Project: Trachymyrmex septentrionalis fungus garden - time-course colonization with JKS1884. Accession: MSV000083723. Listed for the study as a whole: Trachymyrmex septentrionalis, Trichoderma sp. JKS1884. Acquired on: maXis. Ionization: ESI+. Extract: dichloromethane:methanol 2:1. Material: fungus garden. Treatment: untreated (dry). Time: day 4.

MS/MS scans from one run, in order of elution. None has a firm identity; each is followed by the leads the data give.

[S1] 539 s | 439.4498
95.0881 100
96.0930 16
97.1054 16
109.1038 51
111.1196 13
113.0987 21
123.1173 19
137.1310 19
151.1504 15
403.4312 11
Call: Best ion formula, uncertain: C29H59O2+. Much of the strong signal is not assigned to this ion.

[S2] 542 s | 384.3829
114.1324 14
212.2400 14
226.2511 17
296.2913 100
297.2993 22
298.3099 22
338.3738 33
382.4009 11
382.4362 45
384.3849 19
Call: Best ion formula, uncertain: C24H50NO2+. Much of the strong signal is not assigned to this ion.

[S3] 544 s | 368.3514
123.0409 5
282.3160 100 C19H40N+ (C4H6O2 lost)
283.3180 40
300.3296 5 C19H42NO+ (C4H4O lost)
312.3213 5
320.3296 5
326.3373 8
327.3393 7
366.3692 19
366.4111 13
Call: The ion is C23H46NO2+. A better scan would help confirm this.

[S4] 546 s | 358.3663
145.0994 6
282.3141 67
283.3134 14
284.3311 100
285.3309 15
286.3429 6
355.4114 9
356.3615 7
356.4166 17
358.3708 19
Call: The ion is C22H48NO2+. A better scan would help confirm this.

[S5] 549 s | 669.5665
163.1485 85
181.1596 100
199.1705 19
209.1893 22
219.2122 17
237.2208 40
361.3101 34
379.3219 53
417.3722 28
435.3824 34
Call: Low-mass fragments fit 163.1485 C12H19+.

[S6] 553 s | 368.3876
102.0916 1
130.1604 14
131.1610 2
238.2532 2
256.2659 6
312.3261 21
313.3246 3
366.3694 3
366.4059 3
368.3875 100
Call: Neutral losses: C4H8 to 312.3261. Candidate ion formulas, none certain: C24H50NO+ 0.82. The first would be C24H49NO as [M+H]+. Under C24H50NO+: peaks explained: 312.3261 C20H42NO+, 256.2659 C16H34NO+, 238.2532 C16H32N+, 130.1604 C8H20N+, 102.0916 C5H12NO+.

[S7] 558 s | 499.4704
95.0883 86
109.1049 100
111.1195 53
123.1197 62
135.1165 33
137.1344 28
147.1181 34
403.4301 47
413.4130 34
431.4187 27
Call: Best ion formula, uncertain: C31H63O4+. Much of the strong signal is not assigned to this ion.

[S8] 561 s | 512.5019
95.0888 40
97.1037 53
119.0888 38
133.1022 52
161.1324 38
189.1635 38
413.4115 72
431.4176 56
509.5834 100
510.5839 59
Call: Best ion formula, uncertain: C32H66NO3+. A better scan would help confirm this. Much of the strong signal is not assigned to this ion.

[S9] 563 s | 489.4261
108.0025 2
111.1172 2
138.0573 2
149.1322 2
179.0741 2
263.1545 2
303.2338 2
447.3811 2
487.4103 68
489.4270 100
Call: Best ion formula, uncertain: C30H58NaO3+. This ion alone may not settle the call.

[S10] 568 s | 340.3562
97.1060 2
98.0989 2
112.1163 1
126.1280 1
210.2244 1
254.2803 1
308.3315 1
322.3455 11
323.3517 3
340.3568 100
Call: Likely formula C22H45NO ([M+H]+, ion C22H46NO+).

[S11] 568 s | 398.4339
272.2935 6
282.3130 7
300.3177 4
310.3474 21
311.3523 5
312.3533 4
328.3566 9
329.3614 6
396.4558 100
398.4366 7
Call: Best ion formula, uncertain: C26H56NO+. A better scan would help confirm this. Much of the strong signal is not assigned to this ion.

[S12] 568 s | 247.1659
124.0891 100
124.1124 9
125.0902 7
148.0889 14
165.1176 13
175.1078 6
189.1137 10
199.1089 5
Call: Best ion formula, uncertain: C12H19N6+. The call may need more than this one scan. Much of the strong signal is not assigned to this ion.

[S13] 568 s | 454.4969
200.2361 2
282.3128 7
300.3266 100 C19H42NO+
301.3276 17
302.3378 3
338.3758 3
452.5164 12
Call: Best ion formula, uncertain: C30H64NO+.

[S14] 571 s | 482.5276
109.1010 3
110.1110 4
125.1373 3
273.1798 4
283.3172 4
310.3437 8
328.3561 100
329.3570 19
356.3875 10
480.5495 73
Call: The ion is C32H68NO+. A better scan would help confirm this.

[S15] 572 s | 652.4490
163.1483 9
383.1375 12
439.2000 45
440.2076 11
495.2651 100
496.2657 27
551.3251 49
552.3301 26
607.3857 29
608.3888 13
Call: Low-mass fragments fit 163.1483 C12H19+. Candidate ion formulas, none certain: C33H67NO9P+ 0.09.

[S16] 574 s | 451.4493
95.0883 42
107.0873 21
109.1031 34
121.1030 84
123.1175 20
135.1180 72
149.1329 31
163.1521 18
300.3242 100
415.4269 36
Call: Best ion formula, uncertain: C30H59O2+. A better scan would help confirm this. Much of the strong signal is not assigned to this ion.

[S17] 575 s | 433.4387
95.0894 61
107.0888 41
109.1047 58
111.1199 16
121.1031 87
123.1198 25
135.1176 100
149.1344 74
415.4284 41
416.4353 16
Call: Best ion formula, uncertain: C30H57O+. Much of the strong signal is not assigned to this ion.

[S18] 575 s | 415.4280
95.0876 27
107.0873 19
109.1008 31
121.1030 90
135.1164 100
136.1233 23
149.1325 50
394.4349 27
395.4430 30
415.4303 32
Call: Best ion formula, uncertain: C30H55+.

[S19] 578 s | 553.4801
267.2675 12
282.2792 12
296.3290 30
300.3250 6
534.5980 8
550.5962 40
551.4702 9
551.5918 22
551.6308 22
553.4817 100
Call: Best ion formula, uncertain: C32H66NaO5+. This ion alone may not settle the call.

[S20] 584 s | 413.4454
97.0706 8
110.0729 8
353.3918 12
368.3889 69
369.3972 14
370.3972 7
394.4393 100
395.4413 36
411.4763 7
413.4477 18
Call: Neutral losses: C2H7N to 368.3889.

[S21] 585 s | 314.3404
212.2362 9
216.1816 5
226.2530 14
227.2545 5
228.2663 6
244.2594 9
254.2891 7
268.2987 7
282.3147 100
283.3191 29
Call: Best ion formula, uncertain: C20H44NO+. A better scan would help confirm this.

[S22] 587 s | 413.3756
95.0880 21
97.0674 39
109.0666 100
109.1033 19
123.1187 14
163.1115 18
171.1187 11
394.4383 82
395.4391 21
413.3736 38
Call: Best ion formula, uncertain: C29H49O+. A better scan would help confirm this. Much of the strong signal is not assigned to this ion.

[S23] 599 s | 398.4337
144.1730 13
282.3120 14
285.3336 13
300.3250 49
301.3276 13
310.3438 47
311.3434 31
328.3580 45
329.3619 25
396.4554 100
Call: Best ion formula, uncertain: C26H56NO+. A better scan would help confirm this.

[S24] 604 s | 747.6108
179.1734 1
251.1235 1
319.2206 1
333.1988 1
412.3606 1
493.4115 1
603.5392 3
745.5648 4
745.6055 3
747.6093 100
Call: Best ion formula, uncertain: C44H84NaO7+. This ion alone may not settle the call.

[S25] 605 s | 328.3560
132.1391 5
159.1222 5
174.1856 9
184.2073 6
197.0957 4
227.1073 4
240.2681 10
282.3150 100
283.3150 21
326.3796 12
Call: The ion is C21H46NO+. A better scan would help confirm this.

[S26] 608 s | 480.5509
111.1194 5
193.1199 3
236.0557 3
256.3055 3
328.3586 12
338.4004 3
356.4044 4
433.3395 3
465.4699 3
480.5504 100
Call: Best ion formula, uncertain: C33H70N+. A better scan would help confirm this.

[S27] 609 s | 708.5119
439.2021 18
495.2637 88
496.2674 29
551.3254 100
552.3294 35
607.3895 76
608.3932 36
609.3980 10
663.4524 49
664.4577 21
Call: Candidate ion formulas, none certain: C37H75NO9P+ 0.15.

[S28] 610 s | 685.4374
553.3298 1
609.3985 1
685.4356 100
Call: Best ion formula, uncertain: C42H63NaO4P+. This ion alone may not settle the call.

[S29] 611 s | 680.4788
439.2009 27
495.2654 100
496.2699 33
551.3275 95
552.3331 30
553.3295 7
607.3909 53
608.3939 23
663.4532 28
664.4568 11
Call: [M+NH4]+ of C42H63O4P, probably Tris(2,4-di-tert-butylphenyl)phosphate, CC(C)(C)c1ccc(OP(=O)(Oc2ccc(C(C)(C)C)cc2C(C)(C)C)Oc2ccc(C(C)(C)C)cc2C(C)(C)C)c(C(C)(C)C)c1.

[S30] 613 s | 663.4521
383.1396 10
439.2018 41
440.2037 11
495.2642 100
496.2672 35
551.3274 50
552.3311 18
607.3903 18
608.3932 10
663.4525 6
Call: Best ion formula, uncertain: C42H64O4P+. This ion alone may not settle the call.

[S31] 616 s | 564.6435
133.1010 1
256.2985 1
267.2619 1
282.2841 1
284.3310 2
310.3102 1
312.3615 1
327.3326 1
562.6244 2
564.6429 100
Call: Best ion formula, uncertain: C39H82N+. A better scan would help confirm this.

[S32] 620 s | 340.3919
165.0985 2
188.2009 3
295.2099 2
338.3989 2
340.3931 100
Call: Best ion formula, uncertain: C23H50N+. A better scan would help confirm this.

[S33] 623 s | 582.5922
281.2948 24 C18H37N2+
282.2791 100 C18H36NO+
283.2826 22
296.3298 3
299.3053 36 C18H39N2O+
300.3105 11
537.5281 5
538.5434 3
579.6220 3
580.6371 13
Call: [M+NH4]+ of C36H72N2O2; a weak lead is N-[2-(hexadecanoylamino)ethyl]octadecanamide, CCCCCCCCCCCCCCCCCC(=O)NCCNC(=O)CCCCCCCCCCCCCCC or something close to it.
Structure candidates for C36H72N2O2 [M+NH4]+, most likely first: 0.69 N-[2-(hexadecanoylamino)ethyl]octadecanamide, CCCCCCCCCCCCCCCCCC(=O)NCCNC(=O)CCCCCCCCCCCCCCC | 0.31 not listed

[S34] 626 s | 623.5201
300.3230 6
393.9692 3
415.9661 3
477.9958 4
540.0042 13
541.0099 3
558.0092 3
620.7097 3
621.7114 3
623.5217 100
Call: Likely inorganic or metal-containing ion. A better scan would help confirm this.
